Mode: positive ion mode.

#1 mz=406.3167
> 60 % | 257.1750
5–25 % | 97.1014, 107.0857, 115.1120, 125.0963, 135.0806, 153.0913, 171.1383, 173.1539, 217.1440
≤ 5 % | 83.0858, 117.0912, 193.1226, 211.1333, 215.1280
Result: Ion formula C21H44NO6+; adduct and structure open. This scan alone may not settle the call. Some main peaks are unassigned, so the spectrum may be mixed. Elutes at 656 s.

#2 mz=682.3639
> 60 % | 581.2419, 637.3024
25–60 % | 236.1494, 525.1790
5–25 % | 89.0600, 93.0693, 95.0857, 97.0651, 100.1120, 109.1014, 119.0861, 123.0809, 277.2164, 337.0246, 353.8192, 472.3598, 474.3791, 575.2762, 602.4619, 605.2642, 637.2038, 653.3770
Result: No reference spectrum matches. Formula: undetermined. By mass alone: 123.0809 C8H11O+, 119.0861 C9H11+, 109.1014 C8H13+, 100.1120 C6H14N+, 97.0651 C6H9O+, 95.0857 C7H11+, 89.0600 C4H9O2+. Commonly read as 89.0600 (polyethylene glycol unit), though other structures fit. Elutes at 663 s.

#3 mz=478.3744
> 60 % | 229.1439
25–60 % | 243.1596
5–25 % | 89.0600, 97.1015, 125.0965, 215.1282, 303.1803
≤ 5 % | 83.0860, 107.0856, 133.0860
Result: Ion formula probably C25H52NO7+. Another ion of the same compound would help confirm this. Elutes at 669 s.
Peak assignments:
- 97.1015 = C7H13+
- 125.0965 = C8H13O+
- 215.1282 = C11H19O4+
- 229.1439 = C12H21O4+
- 243.1596 = C13H23O4+

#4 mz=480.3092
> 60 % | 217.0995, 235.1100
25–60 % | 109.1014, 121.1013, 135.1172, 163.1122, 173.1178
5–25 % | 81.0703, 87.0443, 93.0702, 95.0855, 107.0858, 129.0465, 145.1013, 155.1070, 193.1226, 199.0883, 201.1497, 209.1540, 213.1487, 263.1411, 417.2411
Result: Ion formula probably C23H47NO7P+. Likely class: Glycerophospholipids. Elutes at 670 s.
Peak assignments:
- 81.0703 = C6H9+
- 87.0443 = C4H7O2+
- 93.0702 = C7H9+
- 95.0855 = C7H11+
- 107.0858 = C8H11+
- 109.1014 = C8H13+
- 121.1013 = C9H13+
- 135.1172 = C10H15+
- 145.1013 = C11H13+
- 155.1070 = C9H15O2+
- 163.1122 = C11H15O+
- 173.1178 = C9H17O3+
- 193.1226 = C12H17O2+
- 201.1497 = C11H21O3+
- 209.1540 = C13H21O2+
- 213.1487 = C12H21O3+
- 217.0995 = C10H18O3P+
- 235.1100 = C10H20O4P+
- 263.1411 = C12H24O4P+
- 417.2411 = C21H38O6P+ (C2H9NO lost)

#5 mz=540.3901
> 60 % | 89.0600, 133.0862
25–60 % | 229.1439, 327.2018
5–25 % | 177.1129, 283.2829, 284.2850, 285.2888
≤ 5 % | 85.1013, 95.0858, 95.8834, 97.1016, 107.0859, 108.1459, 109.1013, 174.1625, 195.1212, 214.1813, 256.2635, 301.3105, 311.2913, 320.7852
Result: Ion formula probably C30H54NO7+. Elutes at 675 s.
Peak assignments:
- 229.1439 = C12H21O4+

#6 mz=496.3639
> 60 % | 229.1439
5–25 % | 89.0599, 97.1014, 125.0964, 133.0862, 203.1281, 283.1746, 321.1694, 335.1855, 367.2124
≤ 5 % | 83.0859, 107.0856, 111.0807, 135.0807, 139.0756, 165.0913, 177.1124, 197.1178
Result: Likely formula C28H46O6 ([M+NH4]+, ion C28H50NO6+). Elutes at 675 s.
Peak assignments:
- 97.1014 = C7H13+
- 125.0964 = C8H13O+
- 203.1281 = C10H19O4+
- 229.1439 = C12H21O4+
- 367.2124 = C20H31O6+

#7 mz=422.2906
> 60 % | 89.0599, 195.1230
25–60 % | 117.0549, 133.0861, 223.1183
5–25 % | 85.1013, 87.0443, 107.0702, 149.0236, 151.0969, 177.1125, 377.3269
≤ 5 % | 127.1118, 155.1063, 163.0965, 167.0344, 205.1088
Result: Ion formula probably C24H40NO5+. Elutes at 677 s.
Peak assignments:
- 85.1013 = C6H13+
- 87.0443 = C4H7O2+
- 107.0702 = C4H11O3+
- 117.0549 = C5H9O3+
- 149.0236 = C8H5O3+
- 151.0969 = C6H15O4+
- 195.1230 = C8H19O5+

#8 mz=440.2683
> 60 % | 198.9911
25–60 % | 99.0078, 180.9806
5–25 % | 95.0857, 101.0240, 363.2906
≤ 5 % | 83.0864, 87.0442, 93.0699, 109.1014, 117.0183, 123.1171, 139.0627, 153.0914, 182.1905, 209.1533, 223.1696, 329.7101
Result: [M+NH4]+ of C20H38O7S; best candidate, uncertain: Docusate, CCCCC(CC)COC(=O)CC(C(=O)OCC(CC)CCCC)S(=O)(=O)O. Likely class: Fatty Acyls. Elutes at 677 s.
Structure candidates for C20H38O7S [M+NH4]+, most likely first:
- Docusate, CCCCC(CC)COC(=O)CC(C(=O)OCC(CC)CCCC)S(=O)(=O)O 64%
- 1,4-di(octan-3-yloxy)-1,4-dioxobutane-2-sulfonic acid, CCCCCC(CC)OC(=O)CC(C(=O)OC(CC)CCCCC)S(=O)(=O)O 4%
- 1,4-dioctoxy-1,4-dioxobutane-2-sulfonic acid, CCCCCCCCOC(=O)CC(C(=O)OCCCCCCCC)S(=O)(=O)O 3%
- not listed 29%
Peak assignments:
- 95.0857 = C7H11+
- 99.0078 = C4H3O3+
- 101.0240 = C4H5O3+
- 109.1014 = C8H13+
- 180.9806 = C4H5O6S+
- 198.9911 = C4H7O7S+
- 209.1533 = C13H21O2+

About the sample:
MS platform: Q-Exactive
Method: Q-Exactive LC-MS/MS
Run type: blank
Dataset: DOM Scripps Pier - 02162016
Tags: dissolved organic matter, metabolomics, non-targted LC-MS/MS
